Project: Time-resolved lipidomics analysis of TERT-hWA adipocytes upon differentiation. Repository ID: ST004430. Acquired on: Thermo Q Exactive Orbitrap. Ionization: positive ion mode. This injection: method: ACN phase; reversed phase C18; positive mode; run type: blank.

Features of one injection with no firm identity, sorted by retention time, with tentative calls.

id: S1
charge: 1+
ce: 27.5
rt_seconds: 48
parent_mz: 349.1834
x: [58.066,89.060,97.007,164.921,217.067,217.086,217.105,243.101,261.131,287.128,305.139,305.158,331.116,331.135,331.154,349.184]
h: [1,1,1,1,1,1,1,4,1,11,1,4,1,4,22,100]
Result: Ion formula C14H30NaO8+; adduct and structure open.

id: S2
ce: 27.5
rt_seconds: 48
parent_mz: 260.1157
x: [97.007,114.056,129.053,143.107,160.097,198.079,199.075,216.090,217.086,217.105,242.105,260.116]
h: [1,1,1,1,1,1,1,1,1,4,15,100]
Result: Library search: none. Formula candidates: C11H19ClN3O2+ (11% of fragment height). Losses from the precursor: H2O to 242.105.

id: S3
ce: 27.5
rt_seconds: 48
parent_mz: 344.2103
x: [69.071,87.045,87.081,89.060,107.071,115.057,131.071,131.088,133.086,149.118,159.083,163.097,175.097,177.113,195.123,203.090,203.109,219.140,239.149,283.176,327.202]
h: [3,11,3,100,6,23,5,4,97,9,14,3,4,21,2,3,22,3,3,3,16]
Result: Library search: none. No confident formula. Low-mass fragments fit 149.118 C7H17O3+, 133.086 C6H13O3+, 131.071 C6H11O3+, 107.071 C4H11O3+, 89.060 C4H9O2+. The spectrum may be mixed.

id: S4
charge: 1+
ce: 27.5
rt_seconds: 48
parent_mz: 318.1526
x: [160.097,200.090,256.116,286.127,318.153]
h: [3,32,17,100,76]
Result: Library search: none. Formula candidates: C12H25NNaO7+ (100% of fragment height). Top candidate: [M+Na]+ of C12H25NO7. Under C12H25NNaO7+: fragment formulas: 286.127 C11H21NNaO6+, 256.116 C10H19NNaO5+, 200.090 C7H15NNaO4+. Losses from the precursor: CH4O to 286.127.

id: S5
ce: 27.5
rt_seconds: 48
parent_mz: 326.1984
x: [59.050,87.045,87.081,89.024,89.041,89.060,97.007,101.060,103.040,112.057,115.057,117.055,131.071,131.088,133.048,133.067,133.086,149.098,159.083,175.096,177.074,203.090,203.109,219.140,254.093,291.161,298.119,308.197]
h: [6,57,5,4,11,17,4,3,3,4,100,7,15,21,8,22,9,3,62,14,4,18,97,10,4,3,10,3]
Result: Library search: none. No confident formula. Low-mass fragments fit 133.086 C6H13O3+, 131.071 C6H11O3+, 117.055 C5H9O3+.

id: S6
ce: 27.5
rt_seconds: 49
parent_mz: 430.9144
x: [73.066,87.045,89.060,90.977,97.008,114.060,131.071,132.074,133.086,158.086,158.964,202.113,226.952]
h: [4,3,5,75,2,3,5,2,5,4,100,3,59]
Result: Reads as salt cluster ion (C6H6O12Na7+). Confidence 0.84.

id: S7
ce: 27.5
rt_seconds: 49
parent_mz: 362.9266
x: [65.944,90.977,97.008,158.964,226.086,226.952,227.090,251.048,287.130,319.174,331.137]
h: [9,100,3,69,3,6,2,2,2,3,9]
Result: Reads as salt cluster ion (C5H5O10Na6+). Confidence 0.94.

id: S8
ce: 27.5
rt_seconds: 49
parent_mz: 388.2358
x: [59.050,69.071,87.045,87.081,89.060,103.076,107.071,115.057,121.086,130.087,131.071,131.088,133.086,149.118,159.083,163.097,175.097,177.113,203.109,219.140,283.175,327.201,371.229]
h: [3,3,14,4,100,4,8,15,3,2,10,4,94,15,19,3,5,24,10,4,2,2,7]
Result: C16H36NO9+; most likely C16H32O9 as [M+NH4]+. No structure assigned. The selected precursor is its M+2 isotope peak. Confidence 0.74. The spectrum may be mixed.

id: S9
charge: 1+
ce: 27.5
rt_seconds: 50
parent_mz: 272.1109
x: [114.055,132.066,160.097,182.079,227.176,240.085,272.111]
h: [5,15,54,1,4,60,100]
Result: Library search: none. Formula candidates: C10H19NNaO6+ (89% of fragment height). Top candidate: [M+Na]+ of C10H19NO6. Under C10H19NNaO6+: assigned ions: 240.085 C9H15NNaO5+, 160.097 C7H14NO3+, 132.066 C5H10NO3+, 114.055 C5H8NO2+. Losses from the precursor: CH4O to 240.085.

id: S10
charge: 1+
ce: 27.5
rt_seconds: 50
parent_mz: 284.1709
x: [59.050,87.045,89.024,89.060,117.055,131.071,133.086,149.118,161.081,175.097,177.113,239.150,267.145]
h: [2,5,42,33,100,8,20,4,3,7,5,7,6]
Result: Tentatively COC(=O)COCCOCCOCCOCCO (C11H22O7, [M+NH4]+). Confidence 0.65.
Candidates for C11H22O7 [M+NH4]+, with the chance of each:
  COC(=O)COCCOCCOCCOCCO (0.65)
  other (0.35)
Peak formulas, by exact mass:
  m/z 87.045 C4H7O2+ (C7H19NO5 lost)
  m/z 89.024 C3H5O3+ (C8H21NO4 lost)
  m/z 89.060 C4H9O2+ (C7H17NO5 lost)
  m/z 117.055 C5H9O3+ (C6H17NO4 lost)
  m/z 131.071 C6H11O3+ (C5H15NO4 lost)
  m/z 133.086 C6H13O3+ (C5H13NO4 lost)
  m/z 175.097 C8H15O4+ (C3H11NO3 lost)
  m/z 177.113 C8H17O4+ (C3H9NO3 lost)
  m/z 239.150 C10H23O6+ (CH3NO lost)
  m/z 267.145 C11H23O7+ (NH3 lost)

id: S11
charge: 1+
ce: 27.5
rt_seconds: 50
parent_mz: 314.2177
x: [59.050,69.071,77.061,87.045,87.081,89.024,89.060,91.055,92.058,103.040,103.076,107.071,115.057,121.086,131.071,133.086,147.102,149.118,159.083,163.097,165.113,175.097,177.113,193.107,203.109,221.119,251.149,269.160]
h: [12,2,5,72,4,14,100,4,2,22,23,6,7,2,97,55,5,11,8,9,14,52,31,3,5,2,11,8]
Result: C13H32NO7+; most likely C13H28O7 as [M+NH4]+. No structure assigned. Class: Organooxygen compounds. Confidence 0.74.
Peak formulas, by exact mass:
  m/z 59.050 C3H7O+
  m/z 77.061 C3H9O2+
  m/z 87.045 C4H7O2+
  m/z 89.024 C3H5O3+
  m/z 89.060 C4H9O2+
  m/z 103.040 C4H7O3+
  m/z 103.076 C5H11O2+
  m/z 107.071 C4H11O3+
  m/z 131.071 C6H11O3+ (C7H21NO4 lost)
  m/z 133.086 C6H13O3+ (C7H19NO4 lost)
  m/z 147.102 C7H15O3+ (C6H17NO4 lost)
  m/z 149.118 C7H17O3+ (C6H15NO4 lost)
  m/z 163.097 C7H15O4+ (C6H17NO3 lost)
  m/z 165.113 C7H17O4+ (C6H15NO3 lost)
  m/z 251.149 C11H23O6+ (C2H9NO lost)
  m/z 269.160 C11H25O7+ (C2H7N lost)

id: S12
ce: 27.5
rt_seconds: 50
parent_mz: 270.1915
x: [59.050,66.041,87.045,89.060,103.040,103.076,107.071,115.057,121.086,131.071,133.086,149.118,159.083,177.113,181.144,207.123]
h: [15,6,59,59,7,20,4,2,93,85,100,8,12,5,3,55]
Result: C11H28NO6+; most likely C11H24O6 as [M+NH4]+. No structure assigned. Class: Organooxygen compounds. Confidence 0.89.
Peak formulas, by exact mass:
  m/z 59.050 C3H7O+
  m/z 87.045 C4H7O2+ (C7H21NO4 lost)
  m/z 89.060 C4H9O2+ (C7H19NO4 lost)
  m/z 103.040 C4H7O3+ (C7H21NO3 lost)
  m/z 103.076 C5H11O2+ (C6H17NO4 lost)
  m/z 107.071 C4H11O3+ (C7H17NO3 lost)
  m/z 121.086 C5H13O3+ (C6H15NO3 lost)
  m/z 131.071 C6H11O3+ (C5H17NO3 lost)
  m/z 133.086 C6H13O3+ (C5H15NO3 lost)
  m/z 149.118 C7H17O3+ (C4H11NO3 lost)
  m/z 177.113 C8H17O4+ (C3H11NO2 lost)
  m/z 207.123 C9H19O5+ (C2H9NO lost)

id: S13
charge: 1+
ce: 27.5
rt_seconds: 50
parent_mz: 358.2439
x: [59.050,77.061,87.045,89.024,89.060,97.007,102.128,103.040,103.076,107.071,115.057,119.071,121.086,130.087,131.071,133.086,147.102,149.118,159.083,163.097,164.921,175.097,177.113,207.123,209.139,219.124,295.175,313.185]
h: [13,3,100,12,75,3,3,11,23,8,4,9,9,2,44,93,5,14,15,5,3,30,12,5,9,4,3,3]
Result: Ion formula probably C15H36NO8+. Confidence 0.65.
Candidates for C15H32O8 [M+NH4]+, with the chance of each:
  COCCOCCOCCOCCOCCOCCOCCO (0.14)
  OCCCOCCOCCOCCOCCOCCOCCO (0.11)
  other (0.75)
Peak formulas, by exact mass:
  m/z 59.050 C3H7O+
  m/z 87.045 C4H7O2+
  m/z 89.024 C3H5O3+
  m/z 89.060 C4H9O2+
  m/z 103.040 C4H7O3+
  m/z 103.076 C5H11O2+
  m/z 107.071 C4H11O3+
  m/z 119.071 C5H11O3+
  m/z 121.086 C5H13O3+
  m/z 131.071 C6H11O3+
  m/z 133.086 C6H13O3+
  m/z 147.102 C7H15O3+
  m/z 149.118 C7H17O3+
  m/z 163.097 C7H15O4+ (C8H21NO4 lost)
  m/z 175.097 C8H15O4+ (C7H21NO4 lost)
  m/z 177.113 C8H17O4+ (C7H19NO4 lost)
  m/z 209.139 C9H21O5+ (C6H15NO3 lost)

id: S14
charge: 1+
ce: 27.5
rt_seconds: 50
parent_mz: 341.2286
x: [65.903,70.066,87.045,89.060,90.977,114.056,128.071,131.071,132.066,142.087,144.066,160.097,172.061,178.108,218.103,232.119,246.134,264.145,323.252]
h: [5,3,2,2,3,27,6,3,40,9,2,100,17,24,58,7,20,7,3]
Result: Ion formula probably C14H33N2O7+. Another ion of the same compound would help confirm this. Confidence 0.83.
Peak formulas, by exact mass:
  m/z 114.056 C5H8NO2+
  m/z 128.071 C6H10NO2+
  m/z 132.066 C5H10NO3+
  m/z 142.087 C7H12NO2+ (C7H21NO5 lost)
  m/z 160.097 C7H14NO3+ (C7H19NO4 lost)
  m/z 172.061 C7H10NO4+ (C7H23NO3 lost)
  m/z 178.108 C7H16NO4+ (C7H17NO3 lost)
  m/z 246.134 C11H20NO5+ (C3H13NO2 lost)
  m/z 264.145 C11H22NO6+ (C3H11NO lost)

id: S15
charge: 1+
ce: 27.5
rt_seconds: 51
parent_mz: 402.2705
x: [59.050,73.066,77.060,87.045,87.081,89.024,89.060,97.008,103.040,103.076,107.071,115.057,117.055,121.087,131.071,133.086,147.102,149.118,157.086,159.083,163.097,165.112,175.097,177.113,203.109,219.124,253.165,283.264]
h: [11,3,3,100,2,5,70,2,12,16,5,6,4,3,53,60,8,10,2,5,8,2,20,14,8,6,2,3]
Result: C17H40NO9+; most likely C17H36O9 as [M+NH4]+. No structure assigned. Class: Organooxygen compounds. Confidence 0.86.
Candidates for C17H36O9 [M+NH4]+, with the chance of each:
  COCCOCCOCCOCCOCCOCCOCCOCCO (0.28)
  other (0.72)
Peak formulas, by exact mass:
  m/z 59.050 C3H7O+
  m/z 87.045 C4H7O2+
  m/z 89.024 C3H5O3+
  m/z 89.060 C4H9O2+
  m/z 103.040 C4H7O3+
  m/z 103.076 C5H11O2+
  m/z 107.071 C4H11O3+
  m/z 131.071 C6H11O3+
  m/z 133.086 C6H13O3+
  m/z 147.102 C7H15O3+
  m/z 149.118 C7H17O3+
  m/z 163.097 C7H15O4+
  m/z 175.097 C8H15O4+
  m/z 177.113 C8H17O4+
  m/z 219.124 C10H19O5+ (C7H21NO4 lost)

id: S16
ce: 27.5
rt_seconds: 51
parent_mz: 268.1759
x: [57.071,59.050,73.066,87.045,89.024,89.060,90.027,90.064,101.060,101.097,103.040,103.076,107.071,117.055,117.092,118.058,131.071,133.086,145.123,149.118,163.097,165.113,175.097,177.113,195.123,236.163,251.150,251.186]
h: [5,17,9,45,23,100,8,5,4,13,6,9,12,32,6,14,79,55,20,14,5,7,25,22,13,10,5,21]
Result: C11H26NO6+; most likely C11H22O6 as [M+NH4]+. No structure assigned. Confidence 0.87.
Peak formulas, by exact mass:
  m/z 57.071 C4H9+
  m/z 59.050 C3H7O+
  m/z 73.066 C4H9O+ (C7H17NO5 lost)
  m/z 87.045 C4H7O2+ (C7H19NO4 lost)
  m/z 89.024 C3H5O3+ (C8H21NO3 lost)
  m/z 89.060 C4H9O2+ (C7H17NO4 lost)
  m/z 101.060 C5H9O2+ (C6H17NO4 lost)
  m/z 101.097 C6H13O+ (C5H13NO5 lost)
  m/z 103.040 C4H7O3+ (C7H19NO3 lost)
  m/z 103.076 C5H11O2+ (C6H15NO4 lost)
  m/z 107.071 C4H11O3+ (C7H15NO3 lost)
  m/z 117.055 C5H9O3+ (C6H17NO3 lost)
  m/z 117.092 C6H13O2+ (C5H13NO4 lost)
  m/z 131.071 C6H11O3+ (C5H15NO3 lost)
  m/z 133.086 C6H13O3+ (C5H13NO3 lost)
  m/z 145.123 C8H17O2+ (C3H9NO4 lost)
  m/z 149.118 C7H17O3+ (C4H9NO3 lost)
  m/z 163.097 C7H15O4+ (C4H11NO2 lost)
  m/z 165.113 C7H17O4+ (C4H9NO2 lost)
  m/z 175.097 C8H15O4+ (C3H11NO2 lost)
  m/z 177.113 C8H17O4+ (C3H9NO2 lost)
  m/z 195.123 C8H19O5+ (C3H7NO lost)
  m/z 251.150 C11H23O6+ (NH3 lost)

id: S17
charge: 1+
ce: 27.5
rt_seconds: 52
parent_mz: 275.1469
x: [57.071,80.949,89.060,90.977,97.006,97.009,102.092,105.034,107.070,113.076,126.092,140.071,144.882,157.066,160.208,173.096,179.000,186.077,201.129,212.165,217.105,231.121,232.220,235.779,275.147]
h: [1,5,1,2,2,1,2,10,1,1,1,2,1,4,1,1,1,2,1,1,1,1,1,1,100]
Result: Ion formula probably C11H24NaO6+. Another ion of the same compound would help confirm this.

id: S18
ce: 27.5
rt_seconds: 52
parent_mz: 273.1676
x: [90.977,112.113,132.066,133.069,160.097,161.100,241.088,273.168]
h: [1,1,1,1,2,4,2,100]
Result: Ion formula C12H26NaO5+; adduct and structure open. Another ion of the same compound would help confirm this.

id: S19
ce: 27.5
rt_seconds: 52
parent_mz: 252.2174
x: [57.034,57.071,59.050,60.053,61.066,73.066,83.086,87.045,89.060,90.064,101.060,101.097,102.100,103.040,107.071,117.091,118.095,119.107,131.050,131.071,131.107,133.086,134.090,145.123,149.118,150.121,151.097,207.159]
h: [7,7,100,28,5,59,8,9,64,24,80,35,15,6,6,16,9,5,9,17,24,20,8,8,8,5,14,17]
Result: C12H30NO4+; most likely C12H26O4 as [M+NH4]+. No structure assigned. Class: Organooxygen compounds. Confidence 0.77.
Peak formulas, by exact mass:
  m/z 57.034 C3H5O+ (C9H25NO3 lost)
  m/z 57.071 C4H9+ (C8H21NO4 lost)
  m/z 59.050 C3H7O+ (C9H23NO3 lost)
  m/z 61.066 C3H9O+ (C9H21NO3 lost)
  m/z 73.066 C4H9O+ (C8H21NO3 lost)
  m/z 83.086 C6H11+ (C6H19NO4 lost)
  m/z 87.045 C4H7O2+ (C8H23NO2 lost)
  m/z 89.060 C4H9O2+ (C8H21NO2 lost)
  m/z 101.060 C5H9O2+ (C7H21NO2 lost)
  m/z 101.097 C6H13O+ (C6H17NO3 lost)
  m/z 103.040 C4H7O3+ (C8H23NO lost)
  m/z 107.071 C4H11O3+ (C8H19NO lost)
  m/z 117.091 C6H13O2+ (C6H17NO2 lost)
  m/z 119.107 C6H15O2+ (C6H15NO2 lost)
  m/z 131.071 C6H11O3+ (C6H19NO lost)
  m/z 131.107 C7H15O2+ (C5H15NO2 lost)
  m/z 133.086 C6H13O3+ (C6H17NO lost)
  m/z 149.118 C7H17O3+ (C5H13NO lost)
  m/z 151.097 C6H15O4+ (C6H15N lost)
  m/z 207.159 C10H23O4+ (C2H7N lost)
